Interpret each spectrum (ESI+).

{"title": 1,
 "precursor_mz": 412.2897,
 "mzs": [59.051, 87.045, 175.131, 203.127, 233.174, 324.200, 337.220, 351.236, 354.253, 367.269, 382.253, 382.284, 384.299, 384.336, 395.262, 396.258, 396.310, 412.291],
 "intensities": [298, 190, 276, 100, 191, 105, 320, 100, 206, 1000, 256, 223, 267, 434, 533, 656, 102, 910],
 "assignment": ["", "C4H7O2+", "", "C10H19O4+", "C12H25O4+", "C14H30NO7+ loss of C5H12O", "", "C17H35O7+ loss of C2H7NO", "", "C18H39O7+ loss of CH3NO", "", "", "", "", "C19H39O8+ loss of NH3", "C18H38NO8+ loss of CH4", "", "C19H42NO8+ (precursor)"]}
Best ion formula, uncertain: C19H42NO8+. This spectrum alone may not be enough to confirm it. Observed at 55 s.

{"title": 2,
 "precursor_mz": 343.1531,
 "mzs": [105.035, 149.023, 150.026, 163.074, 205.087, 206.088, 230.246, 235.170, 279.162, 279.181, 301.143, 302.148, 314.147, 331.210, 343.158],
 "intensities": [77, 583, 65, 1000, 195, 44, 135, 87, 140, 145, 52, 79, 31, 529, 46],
 "assignment": ["", "C8H5O3+", "", "C10H11O2+", "", "", "", "", "", "", "C18H21O4+ loss of C2H2O", "", "", "", ""]}
Likely Di(propylene glycol) dibenzoate, CC(COCC(C)OC(=O)c1ccccc1)OC(=O)c1ccccc1 or a close isomer (C20H22O5, [M+H]+). Observed at 57 s.
Candidates for C20H22O5 [M+H]+, with the chance of each: 43% Di(propylene glycol) dibenzoate, CC(COCC(C)OC(=O)c1ccccc1)OC(=O)c1ccccc1 | 7% 2-(2-benzoyloxypropoxy)propyl benzoate, CC(COC(=O)c1ccccc1)OCC(C)OC(=O)c1ccccc1 | 50% something else

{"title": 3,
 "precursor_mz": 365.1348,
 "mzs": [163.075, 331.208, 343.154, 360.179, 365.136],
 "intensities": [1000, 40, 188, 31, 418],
 "assignment": ["C10H11O2+", "", "", "", "C20H22NaO5+ (precursor)"]}
Tentatively Di(propylene glycol) dibenzoate, CC(COCC(C)OC(=O)c1ccccc1)OC(=O)c1ccccc1 (C20H22O5, [M+Na]+). Another ion of the same compound would help confirm this. Observed at 57 s.

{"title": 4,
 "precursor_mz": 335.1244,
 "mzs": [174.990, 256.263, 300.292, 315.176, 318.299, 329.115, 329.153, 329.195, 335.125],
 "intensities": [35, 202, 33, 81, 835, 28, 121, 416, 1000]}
Best ion formula, uncertain: C19H20NaO4+. Another ion of the same compound would help confirm this. Some main peaks are unassigned, so the spectrum may be mixed. Observed at 59 s.

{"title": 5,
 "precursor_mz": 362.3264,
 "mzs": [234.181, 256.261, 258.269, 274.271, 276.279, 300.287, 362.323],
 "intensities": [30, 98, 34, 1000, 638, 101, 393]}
Best ion formula, uncertain: C20H44NO4+. This scan alone may not settle the call. Observed at 63 s.

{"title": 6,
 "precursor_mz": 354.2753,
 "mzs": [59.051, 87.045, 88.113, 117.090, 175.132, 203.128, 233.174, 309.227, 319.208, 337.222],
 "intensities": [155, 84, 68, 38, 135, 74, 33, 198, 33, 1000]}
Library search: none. Formula: undetermined. By mass alone: 88.113 C5H14N+, 87.045 C4H7O2+. Observed at 71 s.

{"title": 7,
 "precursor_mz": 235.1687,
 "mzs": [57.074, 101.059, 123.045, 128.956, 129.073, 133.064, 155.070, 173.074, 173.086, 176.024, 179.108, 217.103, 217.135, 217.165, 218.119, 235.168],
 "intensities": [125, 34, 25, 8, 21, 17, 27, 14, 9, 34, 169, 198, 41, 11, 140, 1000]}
C15H23O2+; most likely C15H22O2 as [M+H]+. No structure assigned. Observed at 75 s.

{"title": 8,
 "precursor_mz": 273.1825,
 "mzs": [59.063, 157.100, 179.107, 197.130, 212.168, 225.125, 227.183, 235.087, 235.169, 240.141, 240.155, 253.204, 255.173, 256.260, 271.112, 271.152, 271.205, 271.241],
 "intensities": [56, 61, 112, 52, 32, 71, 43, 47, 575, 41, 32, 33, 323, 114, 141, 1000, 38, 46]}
Best ion formula, uncertain: C16H26NaO2+. Another ion of the same compound would help confirm this. Observed at 75 s.

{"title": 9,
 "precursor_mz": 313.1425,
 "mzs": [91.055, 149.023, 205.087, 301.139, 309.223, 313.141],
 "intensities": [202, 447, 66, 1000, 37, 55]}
The ion is C19H21O4+. This scan alone may not settle the call. Some main peaks are unassigned, so the spectrum may be mixed. Observed at 78 s.

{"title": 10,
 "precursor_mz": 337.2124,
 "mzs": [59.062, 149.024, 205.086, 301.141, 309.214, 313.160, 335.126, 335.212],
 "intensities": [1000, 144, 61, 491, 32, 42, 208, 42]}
Likely metal adduct ion. Observed at 78 s.

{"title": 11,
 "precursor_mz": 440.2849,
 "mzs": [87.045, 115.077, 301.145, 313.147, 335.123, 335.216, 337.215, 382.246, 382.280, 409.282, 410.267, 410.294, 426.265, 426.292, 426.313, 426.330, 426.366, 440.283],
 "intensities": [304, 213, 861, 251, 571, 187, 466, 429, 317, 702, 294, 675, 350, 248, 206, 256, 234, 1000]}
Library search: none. Formula: undetermined. Observed at 78 s.

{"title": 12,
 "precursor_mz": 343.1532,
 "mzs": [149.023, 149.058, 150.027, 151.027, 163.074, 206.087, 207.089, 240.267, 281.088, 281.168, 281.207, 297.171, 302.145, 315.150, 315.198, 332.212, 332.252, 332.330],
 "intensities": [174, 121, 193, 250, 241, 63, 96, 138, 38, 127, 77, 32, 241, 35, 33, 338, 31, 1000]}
Best ion formula, uncertain: C20H23O5+. This scan alone may not settle the call. Some main peaks are unassigned, so the spectrum may be mixed. Observed at 81 s.

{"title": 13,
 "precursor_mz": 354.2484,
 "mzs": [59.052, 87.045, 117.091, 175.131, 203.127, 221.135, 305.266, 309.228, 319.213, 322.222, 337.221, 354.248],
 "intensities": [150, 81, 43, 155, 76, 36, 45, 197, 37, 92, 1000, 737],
 "assignment": ["", "C4H7O2+", "C6H13O2+", "", "", "", "", "C15H33O6+ loss of CH3NO", "", "C15H32NO6+ loss of CH4O", "C16H33O7+ loss of NH3", "C16H36NO7+ (precursor)"]}
C16H36NO7+; most likely C16H32O7 as [M+NH4]+. No structure assigned. Observed at 84 s.
Candidates for C16H32O7 [M+NH4]+, with the chance of each: 9% CC(O)COC(C)COC(C)COC(C)COC(C)COC=O (in silico) | 5% O=COCCCOCCCOCCCOCCCOCCCO (in silico) | 86% something else

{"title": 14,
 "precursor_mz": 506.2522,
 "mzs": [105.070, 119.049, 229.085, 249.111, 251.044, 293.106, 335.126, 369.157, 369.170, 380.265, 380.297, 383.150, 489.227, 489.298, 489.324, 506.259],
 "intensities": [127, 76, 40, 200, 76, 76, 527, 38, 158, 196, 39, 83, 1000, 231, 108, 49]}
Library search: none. Formula candidates: C22H40N3O8S+ (80% of fragment height). Assuming C22H40N3O8S+: fragment formulas: 489.227 C22H37N2O8S+, 380.265 C18H38NO7+, 369.170 C14H29N2O7S+, 335.126 C13H23N2O6S+, 293.106 C12H21O6S+, 119.049 C8H7O+, 105.070 C8H9+. Losses from the precursor: NH3 to 489.227. Observed at 88 s.

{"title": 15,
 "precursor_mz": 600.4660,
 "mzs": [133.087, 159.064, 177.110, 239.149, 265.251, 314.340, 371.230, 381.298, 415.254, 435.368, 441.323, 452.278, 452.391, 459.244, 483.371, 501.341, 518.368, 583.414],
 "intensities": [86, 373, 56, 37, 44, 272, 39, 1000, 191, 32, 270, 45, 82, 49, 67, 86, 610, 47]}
The ion is C30H66NO10+. This scan alone may not settle the call. Observed at 94 s.

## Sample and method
Organism or sample type: Mus musculus
Method: QTOF positive mode
Run type: standard
Material: lipid standards
Dataset: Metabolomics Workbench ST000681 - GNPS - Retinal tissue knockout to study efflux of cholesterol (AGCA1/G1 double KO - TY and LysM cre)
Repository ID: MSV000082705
